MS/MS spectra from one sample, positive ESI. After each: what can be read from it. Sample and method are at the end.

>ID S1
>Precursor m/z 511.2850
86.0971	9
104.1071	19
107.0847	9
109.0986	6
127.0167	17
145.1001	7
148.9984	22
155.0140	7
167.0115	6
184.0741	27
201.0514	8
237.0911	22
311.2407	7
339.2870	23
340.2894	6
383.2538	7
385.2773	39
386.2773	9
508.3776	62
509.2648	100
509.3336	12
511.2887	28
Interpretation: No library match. No confident formula. By mass alone: 107.0847 C8H11+, 104.1071 C5H14NO+, 86.0971 C5H12N+. RT = 488 s

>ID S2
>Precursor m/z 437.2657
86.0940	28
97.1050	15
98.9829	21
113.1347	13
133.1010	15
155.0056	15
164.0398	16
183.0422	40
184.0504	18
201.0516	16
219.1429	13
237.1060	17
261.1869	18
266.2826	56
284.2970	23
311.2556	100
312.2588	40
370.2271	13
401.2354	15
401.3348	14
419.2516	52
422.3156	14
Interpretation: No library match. No confident formula. By mass alone: 133.1010 C10H13+. RT = 481 s

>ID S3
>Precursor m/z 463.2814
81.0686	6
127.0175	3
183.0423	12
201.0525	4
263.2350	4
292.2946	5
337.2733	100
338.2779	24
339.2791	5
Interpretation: Ion C23H44O7P+, likely [M+H]+ of C23H43O7P; structure open. Class: Glycerophospholipids. This scan alone may not settle the call. RT = 489 s.
Peak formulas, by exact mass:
- 337.2733: C21H37O3+
- 201.0525: C5H14O6P+
- 183.0423: C5H12O5P+
Structure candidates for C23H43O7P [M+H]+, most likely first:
- CCCCCC=CCC=CCCCCCCCC(=O)OCC(O)COP(=O)(O)OCC (0.45)
- CCCCCC=CCC=CCCCCCCCC(=O)OCC(O)COP(=O)(OC)OC (in silico) (0.04)
- CCCCCC=CCC=CCCCCCCCC(=O)OC(CO)COP(=O)(O)OCC (in silico) (0.03)
- none of these (0.48)

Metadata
Source: Mus musculus
Instrument: maXis
Preparation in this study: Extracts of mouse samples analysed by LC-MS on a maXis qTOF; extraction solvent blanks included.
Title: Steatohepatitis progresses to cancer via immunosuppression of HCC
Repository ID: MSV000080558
